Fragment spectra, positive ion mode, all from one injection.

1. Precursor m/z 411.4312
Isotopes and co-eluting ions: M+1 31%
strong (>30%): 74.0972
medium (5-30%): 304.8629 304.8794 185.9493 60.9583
Low-mass fragments fit 74.0972 C4H12N+. Tentative formulas, best first: C26H55N2O+ 0.46. Observed at 48 s. Energy setting: 35.

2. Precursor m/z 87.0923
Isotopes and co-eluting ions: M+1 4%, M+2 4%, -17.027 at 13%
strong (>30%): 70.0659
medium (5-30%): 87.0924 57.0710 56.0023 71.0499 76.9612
Precursor loses NH3 to 70.0659. Low-mass fragments fit 70.0659 C4H8N+. Observed at 49 s. Energy setting: 35.

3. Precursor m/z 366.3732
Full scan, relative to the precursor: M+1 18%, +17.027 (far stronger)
strong (>30%): 83.0862 [C6H11+] 69.0706 [C5H9+] 97.1017 [C7H13+] 135.1173 [C10H15+] 331.3360 [C24H43+ loss of H2O + NH3] 121.1017 [C9H13+] 304.8759 366.3739 [C24H48NO+ precursor] 95.0860 [C7H11+] 149.1325 [C11H17+]
Tentatively the lipid FA 24:1 amide (C24H47NO, [M+H]+). Estimated probability 0.70. Observed at 45 s. Energy setting: 35.

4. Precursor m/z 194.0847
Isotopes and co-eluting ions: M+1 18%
strong (>30%): 194.0848 [C7H16NO3S+ precursor] 72.0815 [C4H10N+]
medium (5-30%): 123.0114 [C3H7O3S+ loss of C4H9N] 135.0443 163.0393 152.0934 110.0717 124.0872 147.0806 150.1028
C7H16NO3S+; most likely C7H17NO4S as [M+H-H2O]+. No structure assigned. This scan alone may not settle the call. Estimated probability 0.71. Observed at 46 s. Energy setting: 35.
Chance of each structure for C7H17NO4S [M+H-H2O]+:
3-[2-hydroxypropyl(methyl)amino]propane-1-sulfonic acid, CC(O)CN(C)CCCS(=O)(=O)O 0.32
other 0.68

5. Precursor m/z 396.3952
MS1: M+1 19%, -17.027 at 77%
strong (>30%): 59.0613 [C2H7N2+]
medium (5-30%): 304.8672 145.0754 362.3907 244.1553 364.8847 311.3226
Best ion formula, uncertain: C24H50N3O+. This ion alone may not settle the call. Estimated probability 0.88. Observed at 51 s. Energy setting: 35.

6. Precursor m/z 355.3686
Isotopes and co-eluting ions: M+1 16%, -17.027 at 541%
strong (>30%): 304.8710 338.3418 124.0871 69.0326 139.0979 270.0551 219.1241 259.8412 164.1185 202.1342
Best ion formula, uncertain: C22H47N2O+. This scan alone may not settle the call. Observed at 38 s. Energy setting: 35.

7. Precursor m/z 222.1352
strong (>30%): 165.0548 93.0705 [C7H9+] 121.0656
medium (5-30%): 58.0660 [C3H8N+] 109.0766 [C6H9N2+] 110.0720 [C5H8N3+] 149.0239 152.0825 [C7H10N3O+ loss of C3H6N2] 79.0550 [C6H7+] 206.1284
Ion formula C10H16N5O+; adduct and structure open. This ion alone may not settle the call. Estimated probability 0.90. The spectrum may be mixed. Observed at 48 s. Energy setting: 35.

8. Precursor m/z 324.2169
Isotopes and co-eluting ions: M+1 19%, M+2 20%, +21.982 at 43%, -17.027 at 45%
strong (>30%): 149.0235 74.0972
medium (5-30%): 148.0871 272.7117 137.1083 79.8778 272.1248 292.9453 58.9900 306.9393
Best ion formula, uncertain: C18H30NO4+. Observed at 40 s. Energy setting: 35.

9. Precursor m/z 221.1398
strong (>30%): 221.1400 [C11H17N4O+ precursor]
medium (5-30%): 112.0875 [C5H10N3+] 204.1135 [C11H14N3O+ loss of NH3] 162.1033 [C9H12N3+ loss of C2H5NO] 87.0449 179.0934 [C8H11N4O+ loss of C3H6] 138.1028 [C7H12N3+ loss of C4H5NO] 163.0983 [C8H11N4+ loss of C3H6O] 204.1244 124.0875 [C6H10N3+ loss of C5H7NO]
Best ion formula, uncertain: C11H17N4O+. Estimated probability 0.59. The spectrum may be mixed. Observed at 47 s. Energy setting: 35.

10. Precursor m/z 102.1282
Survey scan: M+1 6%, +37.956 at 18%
strong (>30%): 102.1283 [C6H16N+ precursor]
medium (5-30%): 74.0972 [C4H12N+ loss of C2H4]
weak (<5%): 58.0660 [C3H8N+ loss of C3H8] 72.0816 [C4H10N+ loss of C2H6] 59.0613
[M+H]+ of C6H15N; best candidate, uncertain: Triethylamine, CCN(CC)CC. Likely class: Organonitrogen compounds. Estimated probability 0.55. Observed at 38 s. Energy setting: 35.
Chance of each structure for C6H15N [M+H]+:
Triethylamine, CCN(CC)CC 0.55
other 0.45

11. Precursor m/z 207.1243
strong (>30%): 207.1245 [C10H15N4O+ precursor]
medium (5-30%): 149.0824 [C7H9N4+ loss of C3H6O] 124.0872 [C6H10N3+ loss of C4H5NO] 162.1029 [C9H12N3+ loss of CH3NO] 189.1141 [C10H13N4+ loss of H2O] 163.0980 [C8H11N4+ loss of C2H4O] 179.1293 [C9H15N4+ loss of CO] 190.0977 [C10H12N3O+ loss of NH3] 164.1184 [C9H14N3+ loss of HNCO] 180.1495
Best ion formula, uncertain: C10H15N4O+. This scan alone may not settle the call. Estimated probability 0.74. The spectrum may be mixed. Observed at 45 s. Energy setting: 35.

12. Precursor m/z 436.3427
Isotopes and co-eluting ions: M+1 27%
strong (>30%): 149.0237 [C8H5O3+]
medium (5-30%): 167.0342 [C8H7O4+] 71.0863 [C5H11+] 304.8707 243.1477 57.0708 [C4H9+] 69.0604 72.0201 86.0275 68.9844
C26H46NO4+; most likely C26H42O4 as [M+NH4]+. No structure assigned. Estimated probability 0.89. Observed at 39 s. Energy setting: 35.
Chance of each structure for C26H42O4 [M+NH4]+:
Dinonyl phthalate, CCCCCCCCCOC(=O)c1ccccc1C(=O)OCCCCCCCCC 0.11
Octyl decyl phthalate, CCCCCCCCCCOC(=O)c1ccccc1C(=O)OCCCCCCCC 0.05
1-O-heptyl 2-O-undecyl benzene-1,2-dicarboxylate, CCCCCCCCCCCOC(=O)c1ccccc1C(=O)OCCCCCCC 0.04
bis(2-ethylheptyl) benzene-1,2-dicarboxylate, CCCCCC(CC)COC(=O)c1ccccc1C(=O)OCC(CC)CCCCC 0.03
other 0.77

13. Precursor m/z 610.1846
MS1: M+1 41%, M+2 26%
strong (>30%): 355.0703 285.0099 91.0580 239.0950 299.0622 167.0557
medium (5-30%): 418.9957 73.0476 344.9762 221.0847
Likely siloxane background ion. Estimated probability 0.95. Observed at 50 s. Energy setting: 35.

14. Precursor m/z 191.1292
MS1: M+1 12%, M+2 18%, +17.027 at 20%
strong (>30%): 191.1292 [C10H15N4+ precursor]
medium (5-30%): 116.0711 164.1185 [C9H14N3+ loss of HCN] 150.1027 [C8H12N3+ loss of C2H3N] 98.0605 165.1136 [C8H13N4+ loss of C2H2] 163.0978 [C8H11N4+ loss of C2H4] 149.0823 [C7H9N4+ loss of C3H6] 109.0764 [C6H9N2+ loss of C4H6N2] 136.0873 [C7H10N3+ loss of C3H5N]
Best ion formula, uncertain: C10H15N4+. Estimated probability 0.78. Observed at 45 s. Energy setting: 35.

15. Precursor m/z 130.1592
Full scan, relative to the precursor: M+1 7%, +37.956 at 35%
strong (>30%): 130.1594 [C8H20N+ precursor] 88.1127 [C5H14N+ loss of C3H6] 87.0924
medium (5-30%): 70.0659 88.0764 74.0971 [C4H12N+ loss of C4H8] 57.0708 [C4H9+ loss of C4H11N]
weak (<5%): 89.0716 84.0451 60.0453
Ion formula C8H20N+; adduct and structure open. Likely class: Organonitrogen compounds. This scan alone may not settle the call. Estimated probability 0.90. Observed at 39 s. Energy setting: 35.

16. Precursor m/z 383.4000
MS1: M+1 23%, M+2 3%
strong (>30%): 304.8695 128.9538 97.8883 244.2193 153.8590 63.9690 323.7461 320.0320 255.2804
Best ion formula, uncertain: C24H51N2O+. This ion alone may not settle the call. Some main peaks are unassigned, so the spectrum may be mixed. Observed at 36 s. Energy setting: 35.

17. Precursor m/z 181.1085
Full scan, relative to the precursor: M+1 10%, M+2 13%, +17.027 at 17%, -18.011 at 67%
strong (>30%): 181.1086 [C8H13N4O+ precursor]
medium (5-30%): 89.0604 136.0873 [C7H10N3+ loss of CH3NO] 163.0981 [C8H11N4+ loss of H2O] 122.0715 [C6H8N3+ loss of C2H5NO] 138.1028 [C7H12N3+ loss of HNCO] 139.0980 [C6H11N4+ loss of C2H2O] 140.0819 [C6H10N3O+ loss of C2H3N] 162.1028 107.0708
Ion formula C8H13N4O+; adduct and structure open. This scan alone may not settle the call. Estimated probability 0.97. Observed at 45 s. Energy setting: 35.

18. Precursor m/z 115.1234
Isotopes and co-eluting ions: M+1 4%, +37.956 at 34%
strong (>30%): 72.0816 [C4H10N+ loss of C2H5N]
medium (5-30%): 55.0551 [C4H7+ loss of C2H8N2] 79.0550 98.0970 [C6H12N+ loss of NH3] 70.0660 [C4H8N+ loss of C2H7N] 69.0707 [C5H9+ loss of CH6N2] 115.1234 [C6H15N2+ precursor] 71.0500 56.0504 [C3H6N+ loss of C3H9N] 97.0846
C6H15N2+; most likely C6H14N2 as [M+H]+. No structure assigned. Estimated probability 0.86. Observed at 50 s. Energy setting: 35.

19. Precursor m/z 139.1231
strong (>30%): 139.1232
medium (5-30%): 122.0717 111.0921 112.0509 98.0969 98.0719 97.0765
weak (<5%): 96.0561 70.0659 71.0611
Best ion formula, uncertain: C8H15N2+. The spectrum may be mixed. Observed at 44 s. Energy setting: 35.

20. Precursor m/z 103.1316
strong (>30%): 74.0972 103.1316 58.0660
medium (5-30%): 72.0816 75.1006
[M+H]+ of C6H15N; best candidate, uncertain: Triethylamine, CCN(CC)CC. What was isolated is the M+1 isotope of that ion. Estimated probability 0.67. Observed at 51 s. Energy setting: 35.

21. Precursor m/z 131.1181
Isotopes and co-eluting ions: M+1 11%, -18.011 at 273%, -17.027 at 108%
strong (>30%): 88.1127 [C5H14N+ loss of HNCO] 87.0923 [C4H11N2+ loss of C2H4O]
medium (5-30%): 88.0763 [C4H10NO+ loss of C2H5N] 70.0659 [C4H8N+ loss of C2H7NO] 74.0972 [C4H12N+ loss of C2H3NO] 60.0452 [C2H6NO+ loss of C4H9N] 57.0707 [C4H9+ loss of C2H6N2O] 113.0714 89.1161 86.0970 [C5H12N+ loss of CH3NO]
C6H15N2O+; most likely C6H14N2O as [M+H]+. No structure assigned. Estimated probability 0.85. Observed at 44 s. Energy setting: 35.

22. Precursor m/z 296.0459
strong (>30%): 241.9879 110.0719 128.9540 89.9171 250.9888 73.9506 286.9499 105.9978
Likely inorganic or metal-containing ion. Estimated probability 0.65. Observed at 42 s. Energy setting: 35.

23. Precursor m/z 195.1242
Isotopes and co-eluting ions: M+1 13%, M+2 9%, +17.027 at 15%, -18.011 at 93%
strong (>30%): 195.1242 [C9H15N4O+ precursor] 72.0816 [C4H10N+] 163.0392
medium (5-30%): 123.0114 136.0873 [C7H10N3+ loss of C2H5NO] 178.0978 [C9H12N3O+ loss of NH3] 153.1139 [C7H13N4+ loss of C2H2O] 176.1189 150.1029 [C8H12N3+ loss of CH3NO] 109.0766 [C6H9N2+ loss of C3H6N2O]
Best ion formula, uncertain: C9H15N4O+. Estimated probability 0.63. Observed at 44 s. Energy setting: 35.

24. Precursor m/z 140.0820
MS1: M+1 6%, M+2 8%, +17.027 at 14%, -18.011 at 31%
strong (>30%): 140.0821 [C6H10N3O+ precursor]
medium (5-30%): 122.0717 [C6H8N3+ loss of H2O] 98.0719 [C4H8N3+ loss of C2H2O] 97.0768 [C5H9N2+ loss of HNCO] 95.0610 [C5H7N2+ loss of CH3NO] 111.0923 83.0611 [C4H7N2+ loss of C2H3NO] 98.0970 123.0669 112.0873 [C5H10N3+ loss of CO]
C6H10N3O+; most likely C6H9N3O as [M+H]+. No structure assigned. Estimated probability 0.88. Observed at 43 s. Energy setting: 35.

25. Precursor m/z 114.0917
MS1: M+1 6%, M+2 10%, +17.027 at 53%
strong (>30%): 114.0918 [C6H12NO+ precursor]
medium (5-30%): 96.0814 [C6H10N+ loss of H2O] 72.0816 [C4H10N+ loss of C2H2O] 70.0659 [C4H8N+ loss of C2H4O] 79.0550 [C6H7+ loss of H2O + NH3] 71.0612
weak (<5%): 69.0707 [C5H9+ loss of CH3NO] 97.0847 55.0551 [C4H7+ loss of C2H5NO] 86.0608 [C4H8NO+ loss of C2H4]
C6H12NO+; most likely C6H11NO as [M+H]+. No structure assigned. Estimated probability 0.79. Observed at 49 s. Energy setting: 35.
Chance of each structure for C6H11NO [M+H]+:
Caprolactam, OC1=NCCCCC1 0.07
3-iminohexan-2-one, CCCC(=N)C(C)=O 0.07
1-imino-4-methylpentan-2-one, CC(C)CC(=O)C=N 0.03
other 0.83

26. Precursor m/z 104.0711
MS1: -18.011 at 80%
strong (>30%): 58.0660 [C3H8N+ loss of CH2O2] 86.0607 [C4H8NO+ loss of H2O] 72.0783 60.0816 [C3H10N+ loss of CO2] 75.1005 104.0711 [C4H10NO2+ precursor] 58.9245 68.9611 76.9957
Best ion formula, uncertain: C4H10NO2+. Estimated probability 0.75. Observed at 37 s. Energy setting: 35.

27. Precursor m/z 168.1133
strong (>30%): 168.1134 [C8H14N3O+ precursor] 128.9538
medium (5-30%): 150.1029 [C8H12N3+ loss of H2O] 126.1032 [C6H12N3+ loss of C2H2O] 123.0115 151.0868 [C8H11N2O+ loss of NH3] 124.0873 [C6H10N3+ loss of C2H4O] 97.0766 [C5H9N2+ loss of C3H5NO] 109.0768 [C6H9N2+ loss of C2H5NO] 125.0824
C8H14N3O+; most likely C8H13N3O as [M+H]+. No structure assigned. Estimated probability 0.73. The spectrum may be mixed. Observed at 49 s. Energy setting: 35.
Chance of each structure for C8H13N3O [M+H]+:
CC(=O)N(C)CCc1c[nH]cn1 (in silico) 0.15
other 0.85

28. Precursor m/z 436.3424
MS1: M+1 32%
strong (>30%): 149.0237 [C8H5O3+]
medium (5-30%): 100.0762 167.0343 [C8H7O4+] 71.0863 [C5H11+] 304.8777 261.7319
weak (<5%): 57.0707 [C4H9+] 137.9965 88.0707 370.7470
C26H46NO4+; most likely C26H42O4 as [M+NH4]+. No structure assigned. Estimated probability 0.89. Observed at 50 s. Energy setting: 35.
Chance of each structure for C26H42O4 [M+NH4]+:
Dinonyl phthalate, CCCCCCCCCOC(=O)c1ccccc1C(=O)OCCCCCCCCC 0.11
Octyl decyl phthalate, CCCCCCCCCCOC(=O)c1ccccc1C(=O)OCCCCCCCC 0.05
1-O-heptyl 2-O-undecyl benzene-1,2-dicarboxylate, CCCCCCCCCCCOC(=O)c1ccccc1C(=O)OCCCCCCC 0.04
bis(2-ethylheptyl) benzene-1,2-dicarboxylate, CCCCCC(CC)COC(=O)c1ccccc1C(=O)OCC(CC)CCCCC 0.03
other 0.77

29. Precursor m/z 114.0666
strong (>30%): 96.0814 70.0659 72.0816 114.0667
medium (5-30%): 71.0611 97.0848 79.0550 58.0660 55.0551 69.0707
C4H8N3O+; most likely C4H7N3O as [M+H]+. No structure assigned. The spectrum may be mixed. Observed at 42 s. Energy setting: 35.

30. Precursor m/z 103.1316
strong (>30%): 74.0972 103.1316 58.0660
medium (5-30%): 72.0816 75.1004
[M+H]+ of C6H15N; best candidate, uncertain: Triethylamine, CCN(CC)CC. Likely class: Organonitrogen compounds. What was isolated is the M+1 isotope of that ion. Estimated probability 0.66. Observed at 40 s. Energy setting: 35.

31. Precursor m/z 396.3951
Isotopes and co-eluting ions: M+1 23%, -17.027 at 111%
strong (>30%): 59.0613 [C2H7N2+] 304.8703
medium (5-30%): 170.1590 203.1705 63.9347 83.0093
Best ion formula, uncertain: C24H50N3O+. This ion alone may not settle the call. Estimated probability 0.84. Observed at 40 s. Energy setting: 35.

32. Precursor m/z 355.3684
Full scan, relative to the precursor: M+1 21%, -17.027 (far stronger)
strong (>30%): 338.3430 [C22H44NO+ loss of NH3] 97.1017 [C7H13+] 285.0100 91.0580 83.0863 [C6H11+] 69.0706 [C5H9+] 95.0861 [C7H11+] 303.3049 57.0707 [C4H9+] 321.3156
C22H47N2O+; most likely C22H43NO as [M+NH4]+. No structure assigned. Estimated probability 0.77. Observed at 49 s. Energy setting: 35.

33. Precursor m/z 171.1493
strong (>30%): 125.1077 [C7H13N2+ loss of C2H6O] 171.1494 [C9H19N2O+ precursor] 89.0716 [C3H9N2O+ loss of C6H10]
medium (5-30%): 72.0452 [C3H6NO+ loss of C6H13N] 111.0922 [C6H11N2+ loss of C3H8O] 83.0862 [C6H11+ loss of C3H8N2O]
weak (<5%): 126.1109 125.0713 154.0867 142.0863
C9H19N2O+; most likely C9H18N2O as [M+H]+. No structure assigned. Estimated probability 0.79. The spectrum may be mixed. Observed at 48 s. Energy setting: 35.

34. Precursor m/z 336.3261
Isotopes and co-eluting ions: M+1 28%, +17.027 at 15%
strong (>30%): 95.0862 [C7H11+] 81.0706 [C6H9+] 109.1017 [C8H13+] 319.2995 69.0707 [C5H9+] 83.0862 [C6H11+] 67.0551 [C5H7+] 123.1172 [C9H15+] 97.1018 [C7H13+] 121.1016 [C9H13+]
Tentatively the lipid FA 22:2 amide (C22H41NO, [M+H]+). Estimated probability 0.89. Observed at 44 s. Energy setting: 35.

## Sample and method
Species: Bacteroides fragilis
Acquired on: Thermo Q-Exactive HF
Study design: Stable isotope-resolved metabolomics of polyamine biosynthesis by gut microbes. Fecal microbes from healthy humans and mice, and single Bacteroides strains, were incubated anaerobically with 13C-labelled inulin. Human and mouse microbiomes are compared.
Sample metadata: treatment: 13C-labelled inulin tracer; material: microbial cells; time: 24 h; method: HILIC-HRMS; strain: ATCC 25285
Project: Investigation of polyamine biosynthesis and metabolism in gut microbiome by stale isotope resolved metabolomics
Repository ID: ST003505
